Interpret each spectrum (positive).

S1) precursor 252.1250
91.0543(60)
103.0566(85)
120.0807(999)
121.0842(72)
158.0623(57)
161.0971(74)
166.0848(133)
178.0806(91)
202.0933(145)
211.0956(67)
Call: Low-mass fragments fit 120.0807 C8H10N+, 91.0543 C7H7+. Ranked ion formulas (unconfirmed): C10H22NO4S+ 0.20. Eluted at 264 s.

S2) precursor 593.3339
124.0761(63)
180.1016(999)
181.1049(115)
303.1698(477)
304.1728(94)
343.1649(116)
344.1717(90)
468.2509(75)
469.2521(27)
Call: Tentatively Urobilinogen, CCC1=C(C)C(Cc2[nH]c(Cc3[nH]c(CC4NC(=O)C(C)=C4CC)c(C)c3CCC(=O)O)c(CCC(=O)O)c2C)NC1=O (C33H44N4O6, [M+H]+). Estimated probability 0.65. Eluted at 327 s.
Chance of each structure for C33H44N4O6 [M+H]+: Urobilinogen, CCC1=C(C)C(Cc2[nH]c(Cc3[nH]c(CC4NC(=O)C(C)=C4CC)c(C)c3CCC(=O)O)c(CCC(=O)O)c2C)NC1=O: 0.65 | CCC1=C(C)C(Cc2[nH]c(Cc3[nH]c(CC4NC(=O)C(CC)=C4C)c(C)c3CCC(=O)O)c(CCC(=O)O)c2C)NC1=O: 0.06 | something else: 0.29

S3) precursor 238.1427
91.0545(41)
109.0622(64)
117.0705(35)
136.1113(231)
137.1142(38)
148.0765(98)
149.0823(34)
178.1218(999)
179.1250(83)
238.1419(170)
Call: Losses from the precursor: C2H4O2 to 178.1218. Likely formula C13H19NO3 ([M+H]+, ion C13H20NO3+). Estimated probability 0.85. Eluted at 305 s.

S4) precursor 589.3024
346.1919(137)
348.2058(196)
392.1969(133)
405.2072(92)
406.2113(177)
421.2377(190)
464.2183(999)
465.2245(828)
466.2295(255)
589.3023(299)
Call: Likely formula C33H40N4O6 ([M+H]+, ion C33H41N4O6+). Estimated probability 0.87. Eluted at 281 s.
Chance of each structure for C33H40N4O6 [M+H]+: CC=C1C(=CC2=NC(=Cc3[nH]c(CC4NC(=O)C(CC)=C4C)c(C)c3CCC(=O)O)C(CCC(=O)O)=C2C)NC(=O)C1C (in silico): 0.13 | something else: 0.87

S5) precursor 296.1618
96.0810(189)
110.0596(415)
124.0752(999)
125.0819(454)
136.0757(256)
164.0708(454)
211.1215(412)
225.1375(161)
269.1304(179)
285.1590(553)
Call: Low-mass fragments fit 136.0757 C8H10NO+, 96.0810 C6H10N+. Eluted at 252 s.

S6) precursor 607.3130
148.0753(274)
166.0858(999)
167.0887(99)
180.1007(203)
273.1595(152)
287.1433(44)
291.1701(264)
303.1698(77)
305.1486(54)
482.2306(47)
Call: Likely formula C33H42N4O7 ([M+H]+, ion C33H43N4O7+). Estimated probability 0.72. Eluted at 290 s.

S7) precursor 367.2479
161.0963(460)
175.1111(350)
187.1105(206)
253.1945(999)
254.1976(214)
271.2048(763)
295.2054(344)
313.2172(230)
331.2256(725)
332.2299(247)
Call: Losses from the precursor: 2 H2O to 331.2256, 3 H2O to 313.2172. Tentatively Cortolone, CC12CCC(O)CC1CCC1C2C(=O)CC2(C)C1CCC2(O)C(O)CO (C21H34O5, [M+H]+). Estimated probability 0.55. Eluted at 262 s.
Chance of each structure for C21H34O5 [M+H]+: Cortolone, CC12CCC(O)CC1CCC1C2C(=O)CC2(C)C1CCC2(O)C(O)CO: 0.55 | something else: 0.45

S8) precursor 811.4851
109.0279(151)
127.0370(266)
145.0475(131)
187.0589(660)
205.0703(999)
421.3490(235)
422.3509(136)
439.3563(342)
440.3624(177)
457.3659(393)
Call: Likely formula C43H70O14 ([M+H]+, ion C43H71O14+). A better scan would help confirm this. Estimated probability 0.88. Eluted at 332 s.

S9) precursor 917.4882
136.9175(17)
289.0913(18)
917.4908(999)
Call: Best ion formula, uncertain: C47H74NaO16+. A better scan would help confirm this. Estimated probability 0.82. Eluted at 377 s.

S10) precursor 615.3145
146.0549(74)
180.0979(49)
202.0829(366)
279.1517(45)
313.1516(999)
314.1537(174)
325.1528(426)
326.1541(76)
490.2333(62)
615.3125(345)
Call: [M+Na]+ of C33H44N4O6, probably Urobilinogen, CCC1=C(C)C(Cc2[nH]c(Cc3[nH]c(CC4NC(=O)C(C)=C4CC)c(C)c3CCC(=O)O)c(CCC(=O)O)c2C)NC1=O. Likely class: Tetrapyrroles and derivatives. Estimated probability 0.73. Eluted at 327 s.
Chance of each structure for C33H44N4O6 [M+Na]+: Urobilinogen, CCC1=C(C)C(Cc2[nH]c(Cc3[nH]c(CC4NC(=O)C(C)=C4CC)c(C)c3CCC(=O)O)c(CCC(=O)O)c2C)NC1=O: 0.73 | CCC1=C(C)C(Cc2[nH]c(Cc3[nH]c(CC4NC(=O)C(CC)=C4C)c(C)c3CCC(=O)O)c(CCC(=O)O)c2C)NC1=O: 0.08 | something else: 0.19

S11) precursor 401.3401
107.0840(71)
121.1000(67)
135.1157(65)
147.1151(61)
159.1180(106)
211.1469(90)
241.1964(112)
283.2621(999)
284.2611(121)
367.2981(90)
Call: Best ion formula, uncertain: C27H45O2+. Estimated probability 0.83. Eluted at 405 s.
Chance of each structure for C27H44O2 [M+H]+: alfacalcidol, C=C1C(=CC=C2CCCC3(C)C2CCC3C(C)CCCC(C)C)CC(O)CC1O: 0.11 | CC(=O)OC1CCC2(C)C(=CCC3C2CCC2(C)C(C(C)CC(C)C)CCC32)C1: 0.05 | something else: 0.84

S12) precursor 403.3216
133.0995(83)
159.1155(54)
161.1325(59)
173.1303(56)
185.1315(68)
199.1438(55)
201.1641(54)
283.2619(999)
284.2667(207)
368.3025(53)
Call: Best ion formula, uncertain: C26H43O3+. A better scan would help confirm this. Estimated probability 0.78. Eluted at 407 s.

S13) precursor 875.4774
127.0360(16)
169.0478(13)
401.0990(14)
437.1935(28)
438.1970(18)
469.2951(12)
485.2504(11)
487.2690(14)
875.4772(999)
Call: Best ion formula, uncertain: C45H72NaO15+. A better scan would help confirm this. Estimated probability 0.79. Eluted at 352 s.

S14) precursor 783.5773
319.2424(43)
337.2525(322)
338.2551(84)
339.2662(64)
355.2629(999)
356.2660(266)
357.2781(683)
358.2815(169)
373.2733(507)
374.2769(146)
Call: Tentatively CC(CCC(=O)O)C1CCC2C3C(O)CC4CC(OC(=O)CCC(C)C5CCC6C7C(O)CC8CC(O)CCC8(C)C7CC(O)C56C)CCC4(C)C3CCC12C or a related isomer (C48H78O8, [M+H]+). Estimated probability 0.52. Eluted at 366 s.
Chance of each structure for C48H78O8 [M+H]+: CC(CCC(=O)O)C1CCC2C3C(O)CC4CC(OC(=O)CCC(C)C5CCC6C7C(O)CC8CC(O)CCC8(C)C7CC(O)C56C)CCC4(C)C3CCC12C: 0.38 | CC(CCC(=O)OC1CCC2(C)C(C1)CC(O)C1C2CC(O)C2(C)C(C(C)CCC(=O)O)CCC12)C1CCC2C3CCC4CC(O)CCC4(C)C3CC(O)C12C: 0.10 | CC(CCC(=O)OC1CCC2(C)C(C1)CC(O)C1C2CC(O)C2(C)C(C(C)CCC(=O)O)CCC12)C1CCC2C3C(O)CC4CC(O)CCC4(C)C3CCC12C: 0.07 | something else: 0.45

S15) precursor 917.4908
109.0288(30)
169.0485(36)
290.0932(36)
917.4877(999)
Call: Best ion formula, uncertain: C47H74NaO16+. A better scan would help confirm this. Estimated probability 0.63. Eluted at 372 s.

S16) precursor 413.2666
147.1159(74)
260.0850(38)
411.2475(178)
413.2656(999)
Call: Composition C24H38NaO4+; not identified further. A better scan would help confirm this. Eluted at 335 s.

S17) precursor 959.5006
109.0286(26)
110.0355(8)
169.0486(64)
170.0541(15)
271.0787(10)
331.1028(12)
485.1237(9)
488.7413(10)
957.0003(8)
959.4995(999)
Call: Best ion formula, uncertain: C49H76NaO17+. A better scan would help confirm this. Estimated probability 0.82. Eluted at 402 s.

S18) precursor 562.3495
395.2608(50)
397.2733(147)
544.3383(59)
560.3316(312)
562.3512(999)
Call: Losses from the precursor: H2O to 544.3383. Composition C33H49NNaO5+; not identified further. A better scan would help confirm this. Eluted at 382 s.

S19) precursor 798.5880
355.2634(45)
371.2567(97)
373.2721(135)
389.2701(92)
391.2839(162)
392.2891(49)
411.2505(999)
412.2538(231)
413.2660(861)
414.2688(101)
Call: Tentatively 3a,7k-chenodeoxy-cholic-acid, CC(CCC(=O)O)C1CCC2C3C(=O)CC4CC(O)CCC4(C)C3CCC12C or a related isomer (C24H38O4, [2M+NH4]+). This ion alone may not settle the call. Estimated probability 0.53. Eluted at 347 s.

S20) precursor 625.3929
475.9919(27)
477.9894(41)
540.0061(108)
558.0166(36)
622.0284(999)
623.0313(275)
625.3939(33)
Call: Best ion formula, uncertain: C34H57O10+. The call may need more than this one scan. Some main peaks are unassigned, so the spectrum may be mixed. Eluted at 407 s.

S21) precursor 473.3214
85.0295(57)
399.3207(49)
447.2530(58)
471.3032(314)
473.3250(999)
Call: Losses from the precursor: C2H2O3 to 399.3207. Composition C27H46NaO5+; not identified further. A better scan would help confirm this. Eluted at 370 s.

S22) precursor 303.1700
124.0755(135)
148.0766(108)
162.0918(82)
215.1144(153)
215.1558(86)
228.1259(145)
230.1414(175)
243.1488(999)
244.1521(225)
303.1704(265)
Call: Losses from the precursor: C2H4O2 to 243.1488. Tentatively CCC1=C(C)C(=O)NC1=Cc1[nH]c(C)c(CCC(=O)O)c1C or a related isomer (C17H22N2O3, [M+H]+). Likely class: Tetrapyrroles and derivatives. Estimated probability 0.51. Eluted at 292 s.
Chance of each structure for C17H22N2O3 [M+H]+: CCC1=C(C)C(=O)NC1=Cc1[nH]c(C)c(CCC(=O)O)c1C: 0.10 | CCC1=C(CC)C(=Cc2[nH]cc(CCC(=O)O)c2C)NC1=O: 0.04 | CCC1=C(C)C(=O)NC1=Cc1cc(C)c(CCCC(=O)O)[nH]1: 0.03 | something else: 0.83

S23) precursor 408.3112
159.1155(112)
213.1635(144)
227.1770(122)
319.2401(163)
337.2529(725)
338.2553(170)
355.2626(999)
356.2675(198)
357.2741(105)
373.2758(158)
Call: Tentatively 7alpha-hydroxy-3-oxo-5beta-cholan-24-oate, CC(CCC(=O)O)C1CCC2C3C(O)CC4CC(=O)CCC4(C)C3CCC12C or a related isomer (C24H38O4, [M+NH4]+). Likely class: Steroids and steroid derivatives. Estimated probability 0.67. Eluted at 367 s.
Chance of each structure for C24H38O4 [M+NH4]+: 7alpha-hydroxy-3-oxo-5beta-cholan-24-oate, CC(CCC(=O)O)C1CCC2C3C(O)CC4CC(=O)CCC4(C)C3CCC12C: 0.40 | 12alpha-hydroxy-3-oxo-5beta-cholan-24-oate, CC(CCC(=O)O)C1CCC2C3CCC4CC(=O)CCC4(C)C3CC(O)C12C: 0.24 | 3beta-Hydroxy-11-oxo-5beta-cholan-24-oic Acid, CC(CCC(=O)O)C1CCC2C3CCC4CC(O)CCC4(C)C3C(=O)CC12C: 0.06 | CC(CCC(=O)O)C1CCC2C3CC(=O)C4CC(O)CCC4(C)C3CCC12C: 0.05 | something else: 0.25

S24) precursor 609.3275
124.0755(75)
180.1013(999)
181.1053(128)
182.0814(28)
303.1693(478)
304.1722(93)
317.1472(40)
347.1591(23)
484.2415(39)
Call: Likely formula C33H44N4O7 ([M+H]+, ion C33H45N4O7+). Estimated probability 0.87. Eluted at 272 s.
Chance of each structure for C33H44N4O7 [M+H]+: CCC1=C(C)C(Cc2[nH]c(Cc3[nH]c(CC4NC(=O)C(C)=C4CCO)c(C)c3CCC(=O)O)c(CCC(=O)O)c2C)NC1=O: 0.30 | CC=C1C(=O)NC(Cc2[nH]c(Cc3[nH]c(=CC4NC(=O)C(C)C4CC)c(=CO)c3CCC(=O)O)c(CCC(=O)O)c2C)C1C: 0.04 | CCC1C(=O)NC(Cc2[nH]c(Cc3[nH]c(C=C4NC(=O)C(C)C4CC)c(C)c3CCC(=O)O)c(CCC(=O)O)c2C)C1=CO: 0.04 | something else: 0.62

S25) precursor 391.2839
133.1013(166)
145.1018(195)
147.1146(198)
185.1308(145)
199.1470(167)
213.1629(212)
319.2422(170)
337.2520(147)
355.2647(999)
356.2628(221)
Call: Losses from the precursor: 3 H2O to 337.2520. Composition C24H39O4+; not identified further. Estimated probability 1.00. Eluted at 279 s.

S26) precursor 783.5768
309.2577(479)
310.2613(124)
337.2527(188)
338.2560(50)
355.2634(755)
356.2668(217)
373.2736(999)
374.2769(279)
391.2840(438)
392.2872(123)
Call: Tentatively CC(CCC(=O)O)C1CCC2C3C(O)CC4CC(OC(=O)CCC(C)C5CCC6C7C(O)CC8CC(O)CCC8(C)C7CC(O)C56C)CCC4(C)C3CCC12C or a related isomer (C48H78O8, [M+H]+). A better scan would help confirm this. Estimated probability 0.50. Eluted at 344 s.
Chance of each structure for C48H78O8 [M+H]+: CC(CCC(=O)O)C1CCC2C3C(O)CC4CC(OC(=O)CCC(C)C5CCC6C7C(O)CC8CC(O)CCC8(C)C7CC(O)C56C)CCC4(C)C3CCC12C: 0.27 | CC(CCC(=O)OC1CCC2(C)C(C1)CC(O)C1C2CC(O)C2(C)C(C(C)CCC(=O)O)CCC12)C1CCC2C3CCC4CC(O)CCC4(C)C3CC(O)C12C: 0.07 | CC(CCC(=O)OC1CCC2(C)C(C1)CC(O)C1C2CC(O)C2(C)C(C(C)CCC(=O)O)CCC12)C1CCC2C3C(O)CC4CC(O)CCC4(C)C3CCC12C: 0.05 | something else: 0.61

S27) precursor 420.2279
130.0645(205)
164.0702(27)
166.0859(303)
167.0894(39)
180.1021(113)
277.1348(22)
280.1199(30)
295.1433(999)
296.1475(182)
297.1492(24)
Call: Best ion formula, uncertain: C25H30N3O3+. Estimated probability 0.61. Eluted at 307 s.

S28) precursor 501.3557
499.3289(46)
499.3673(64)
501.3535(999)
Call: Composition C29H50NaO5+; not identified further. This ion alone may not settle the call. Eluted at 408 s.

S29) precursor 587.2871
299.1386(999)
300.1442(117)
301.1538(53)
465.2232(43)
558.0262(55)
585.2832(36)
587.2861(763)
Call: Likely formula C33H38N4O6 ([M+H]+, ion C33H39N4O6+). Estimated probability 0.71. Eluted at 314 s.
Chance of each structure for C33H38N4O6 [M+H]+: C=CC1=C(C)C(=O)NC1=Cc1[nH]c(Cc2[nH]c(CC3=NC(=O)C(CC)=C3C)c(C)c2CCC(=O)O)c(CCC(=O)O)c1C: 0.42 | something else: 0.58

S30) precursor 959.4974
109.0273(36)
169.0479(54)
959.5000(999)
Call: Best ion formula, uncertain: C49H76NaO17+. A better scan would help confirm this. Estimated probability 0.84. Eluted at 403 s.

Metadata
Source: Acinonyx jubatus
Mass spectrometer: maXis
Treatment: diet transition phase 2
Method: C18 UHPLC, maXis Q-TOF, positive mode
Material: feces
Extract: 50% methanol
Study: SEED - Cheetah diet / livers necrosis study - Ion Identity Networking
